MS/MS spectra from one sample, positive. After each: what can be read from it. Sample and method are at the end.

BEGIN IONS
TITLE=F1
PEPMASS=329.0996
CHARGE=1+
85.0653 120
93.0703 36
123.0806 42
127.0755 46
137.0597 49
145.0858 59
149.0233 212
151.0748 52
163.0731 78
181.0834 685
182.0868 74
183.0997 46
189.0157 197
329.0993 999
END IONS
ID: Ion C16H18NaO6+, likely [M+Na]+ of C16H18O6; structure open. Confidence 0.86. RT = 3.1 min.
Assigned peaks: 85.0653 C5H9O+; 93.0703 C7H9+; 127.0755 C7H11O2+; 137.0597 C8H9O2+ (C8H9NaO4 lost); 145.0858 C7H13O3+ (C9H5NaO3 lost); 151.0748 C9H11O2+ (C7H7NaO4 lost); 163.0731 C8H12NaO2+ (C8H6O4 lost); 181.0834 C8H14NaO3+ (C8H4O3 lost); 189.0157 C8H6NaO4+ (C8H12O2 lost); 329.0993 precursor

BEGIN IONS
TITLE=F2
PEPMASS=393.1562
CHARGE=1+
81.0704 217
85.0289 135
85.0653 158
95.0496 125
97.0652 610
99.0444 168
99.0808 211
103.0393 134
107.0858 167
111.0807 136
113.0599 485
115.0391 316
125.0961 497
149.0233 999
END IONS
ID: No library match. Tentative formulas, best first: C20H25O8+ (score 0.26, explains 96%). By mass alone: 115.0391 C5H7O3+, 113.0599 C6H9O2+, 111.0807 C7H11O+, 107.0858 C8H11+, 103.0393 C4H7O3+, 99.0808 C6H11O+, 99.0444 C5H7O2+, 97.0652 C6H9O+, 95.0496 C6H7O+, 85.0653 C5H9O+, 85.0289 C4H5O2+, 81.0704 C6H9+. RT = 3.2 min

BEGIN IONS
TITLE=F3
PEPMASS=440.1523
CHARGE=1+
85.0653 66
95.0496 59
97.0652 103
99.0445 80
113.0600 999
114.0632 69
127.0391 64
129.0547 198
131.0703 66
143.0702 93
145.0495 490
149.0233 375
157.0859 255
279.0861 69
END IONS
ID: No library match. Tentative formulas, best first: C24H26NO5S+ (score 0.42, explains 93%); C18H27NNaO10+ (score 0.42, explains 96%). By mass alone: 157.0859 C8H13O3+, 143.0702 C7H11O3+, 131.0703 C6H11O3+, 129.0547 C6H9O3+, 127.0391 C6H7O3+, 113.0600 C6H9O2+, 99.0445 C5H7O2+, 97.0652 C6H9O+, 95.0496 C6H7O+, 85.0653 C5H9O+. RT = 3.2 min

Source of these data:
Source given for the study: Bike
MS platform: Q Exactive
Study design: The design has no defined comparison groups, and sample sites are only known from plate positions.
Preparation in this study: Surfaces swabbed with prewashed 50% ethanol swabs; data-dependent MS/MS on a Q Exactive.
Extract: 50% ethanol swab
Setting: bike and helmet surfaces
Material: swab of bike, helmet or lock surface
Title: Wide MS Course Human Habitat Group 1
